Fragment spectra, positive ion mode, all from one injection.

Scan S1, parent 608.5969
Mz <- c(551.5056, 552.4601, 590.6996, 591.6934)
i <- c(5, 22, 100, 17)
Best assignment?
Ion formula probably C39H78NO3+. tR 63.4 min.

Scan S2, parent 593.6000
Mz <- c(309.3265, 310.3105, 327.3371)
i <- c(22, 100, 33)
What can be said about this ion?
[M+H]+ of C38H76N2O2; probably CCCCCCCCCCCCCCCCCC(=O)NCCNC(=O)CCCCCCCCCCCCCCCCC or a near isomer. Class: Fatty Acyls. Estimated probability 0.75. tR 63.2 min.
Candidates for C38H76N2O2 [M+H]+, with the chance of each: CCCCCCCCCCCCCCCCCC(=O)NCCNC(=O)CCCCCCCCCCCCCCCCC (0.75); other (0.25)
Peak formulas, by exact mass: 309.3265 = C20H41N2+; 310.3105 = C20H40NO+; 327.3371 = C20H43N2O+

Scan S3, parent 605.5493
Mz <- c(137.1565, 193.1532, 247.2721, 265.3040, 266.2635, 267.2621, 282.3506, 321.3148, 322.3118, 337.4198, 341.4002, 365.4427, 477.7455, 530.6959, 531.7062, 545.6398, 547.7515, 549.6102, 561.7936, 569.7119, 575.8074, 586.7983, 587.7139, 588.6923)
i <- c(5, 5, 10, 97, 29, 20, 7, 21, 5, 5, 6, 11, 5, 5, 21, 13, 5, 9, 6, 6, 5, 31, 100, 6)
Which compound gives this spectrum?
Ion formula probably C39H73O4+. tR 63.5 min.

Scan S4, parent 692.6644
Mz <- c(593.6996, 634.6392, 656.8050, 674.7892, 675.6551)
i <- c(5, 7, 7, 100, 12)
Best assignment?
Reads as inorganic or metal-containing ion. Estimated probability 0.65. tR 63.4 min.

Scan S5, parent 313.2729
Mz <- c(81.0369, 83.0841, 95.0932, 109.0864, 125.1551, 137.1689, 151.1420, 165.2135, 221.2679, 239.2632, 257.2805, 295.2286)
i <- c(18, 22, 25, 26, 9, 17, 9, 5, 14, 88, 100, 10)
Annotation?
Composition C19H37O3+; not identified further. This scan alone may not settle the call. tR 63.8 min.

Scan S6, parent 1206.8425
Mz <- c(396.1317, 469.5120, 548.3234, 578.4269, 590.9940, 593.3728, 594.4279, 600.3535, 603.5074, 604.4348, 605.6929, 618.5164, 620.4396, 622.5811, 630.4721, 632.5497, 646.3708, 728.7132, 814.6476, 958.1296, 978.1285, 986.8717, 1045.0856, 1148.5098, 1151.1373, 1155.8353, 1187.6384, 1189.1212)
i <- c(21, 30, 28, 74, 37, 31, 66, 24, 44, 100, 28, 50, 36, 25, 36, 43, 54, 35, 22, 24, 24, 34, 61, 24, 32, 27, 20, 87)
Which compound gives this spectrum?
Ion formula probably C61H112N11O13+. tR 63.6 min.

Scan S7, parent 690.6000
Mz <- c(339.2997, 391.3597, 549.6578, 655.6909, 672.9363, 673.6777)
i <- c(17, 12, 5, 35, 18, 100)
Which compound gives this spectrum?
Reads as inorganic or metal-containing ion. Estimated probability 0.80. tR 63.6 min.

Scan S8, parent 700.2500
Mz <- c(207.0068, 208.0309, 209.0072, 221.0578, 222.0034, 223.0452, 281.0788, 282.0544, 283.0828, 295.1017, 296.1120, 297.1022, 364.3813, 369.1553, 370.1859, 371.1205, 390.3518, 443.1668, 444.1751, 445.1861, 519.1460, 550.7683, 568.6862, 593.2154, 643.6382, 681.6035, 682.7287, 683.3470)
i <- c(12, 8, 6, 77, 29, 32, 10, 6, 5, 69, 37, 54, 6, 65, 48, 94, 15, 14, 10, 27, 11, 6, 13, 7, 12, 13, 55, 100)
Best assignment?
Reads as siloxane background ion. This scan alone may not settle the call. Estimated probability 0.93. tR 63.9 min.

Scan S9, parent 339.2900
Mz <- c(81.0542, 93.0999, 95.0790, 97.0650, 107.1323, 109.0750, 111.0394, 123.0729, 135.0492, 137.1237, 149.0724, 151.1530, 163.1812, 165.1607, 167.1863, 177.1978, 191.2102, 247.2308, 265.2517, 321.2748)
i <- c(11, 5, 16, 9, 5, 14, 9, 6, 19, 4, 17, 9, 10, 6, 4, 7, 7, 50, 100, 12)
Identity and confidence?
Likely formula C21H38O3 ([M+H]+, ion C21H39O3+). tR 63.8 min.

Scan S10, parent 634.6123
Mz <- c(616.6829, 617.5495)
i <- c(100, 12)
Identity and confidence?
Composition C41H80NO3+; not identified further. This scan alone may not settle the call. tR 63.3 min.

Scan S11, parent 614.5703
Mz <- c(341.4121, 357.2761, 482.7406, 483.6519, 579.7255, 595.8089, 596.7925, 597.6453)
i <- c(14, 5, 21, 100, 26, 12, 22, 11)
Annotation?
Reads as inorganic or metal-containing ion. Estimated probability 0.65. tR 63.8 min.

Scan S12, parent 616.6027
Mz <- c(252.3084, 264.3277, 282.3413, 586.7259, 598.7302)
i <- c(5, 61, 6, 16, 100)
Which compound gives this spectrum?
Composition C41H78NO2+; not identified further. This scan alone may not settle the call. Much of the strong signal is not assigned to this ion. tR 63.3 min.

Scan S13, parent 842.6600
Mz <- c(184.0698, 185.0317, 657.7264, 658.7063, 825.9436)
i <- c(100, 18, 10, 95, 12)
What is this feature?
Composition C48H93NO8P+; not identified further. tR 63.4 min.

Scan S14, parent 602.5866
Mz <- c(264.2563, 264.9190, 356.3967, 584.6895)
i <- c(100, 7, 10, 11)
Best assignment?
Ion formula probably C40H76NO2+. This scan alone may not settle the call. Much of the strong signal is not assigned to this ion. tR 63.4 min.

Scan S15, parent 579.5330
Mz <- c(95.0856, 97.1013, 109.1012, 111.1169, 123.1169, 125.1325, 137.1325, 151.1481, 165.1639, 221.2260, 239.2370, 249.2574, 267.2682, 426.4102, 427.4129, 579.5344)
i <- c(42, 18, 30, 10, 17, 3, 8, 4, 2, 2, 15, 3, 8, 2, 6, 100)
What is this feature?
Ion formula probably C37H71O4+. tR 63.8 min.
Peak formulas, by exact mass: 95.0856 = C7H11+; 97.1013 = C7H13+; 109.1012 = C8H13+; 111.1169 = C8H15+; 123.1169 = C9H15+; 125.1325 = C9H17+; 137.1325 = C10H17+; 151.1481 = C11H19+; 165.1639 = C12H21+; 221.2260 = C16H29+; 239.2370 = C16H31O+; 249.2574 = C18H33+; 267.2682 = C18H35O+; 427.4129 = C27H55O3+ (C10H16O lost); 579.5344 = C37H71O4+ precursor

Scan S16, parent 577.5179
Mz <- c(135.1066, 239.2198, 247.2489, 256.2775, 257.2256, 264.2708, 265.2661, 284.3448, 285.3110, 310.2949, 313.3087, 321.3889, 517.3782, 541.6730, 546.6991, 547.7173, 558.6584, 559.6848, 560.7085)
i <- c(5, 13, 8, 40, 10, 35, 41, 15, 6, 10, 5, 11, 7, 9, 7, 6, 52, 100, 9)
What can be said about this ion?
Composition C37H69O4+; not identified further. This scan alone may not settle the call. tR 63.6 min.

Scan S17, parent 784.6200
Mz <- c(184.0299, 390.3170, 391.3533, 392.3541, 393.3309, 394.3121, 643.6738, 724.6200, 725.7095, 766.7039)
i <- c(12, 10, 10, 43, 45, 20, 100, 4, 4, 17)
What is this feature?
Ion formula probably C45H87NO7P+. tR 63.6 min.

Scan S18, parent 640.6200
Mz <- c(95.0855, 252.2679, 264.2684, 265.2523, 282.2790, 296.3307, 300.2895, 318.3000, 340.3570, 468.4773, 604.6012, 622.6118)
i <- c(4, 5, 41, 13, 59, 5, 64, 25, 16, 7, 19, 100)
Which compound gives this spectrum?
Probably Cer 40:0;O3, C40H81NO4, as [M+H]+. Estimated probability 0.79. tR 63.4 min.
Peak formulas, by exact mass: 95.0855 = C7H11+; 252.2679 = C17H34N+; 264.2684 = C18H34N+; 265.2523 = C18H33O+; 282.2790 = C18H36NO+; 296.3307 = C20H42N+; 300.2895 = C18H38NO2+; 318.3000 = C18H40NO3+; 340.3570 = C22H46NO+; 468.4773 = C30H62NO2+ (C10H20O2 lost); 604.6012 = C40H78NO2+ (2 H2O lost); 622.6118 = C40H80NO3+ (H2O lost)

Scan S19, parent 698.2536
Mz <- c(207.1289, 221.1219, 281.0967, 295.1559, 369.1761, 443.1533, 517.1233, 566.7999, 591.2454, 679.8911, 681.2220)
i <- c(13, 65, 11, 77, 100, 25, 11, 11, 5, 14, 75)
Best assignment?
Reads as siloxane background ion. This scan alone may not settle the call. Estimated probability 0.93. tR 63.9 min.

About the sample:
Source: Homo sapiens
Instrument: LTQ Orbitrap Velos
Preparation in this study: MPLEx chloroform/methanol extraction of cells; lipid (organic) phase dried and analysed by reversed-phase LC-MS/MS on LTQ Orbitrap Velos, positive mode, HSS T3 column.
Material: primary human airway epithelial cells
Treatment: icMERS-CoV infection
Extract: MPLEx chloroform/methanol, lipid phase
Method: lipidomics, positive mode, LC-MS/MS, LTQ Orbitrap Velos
Time: 12 h
Project: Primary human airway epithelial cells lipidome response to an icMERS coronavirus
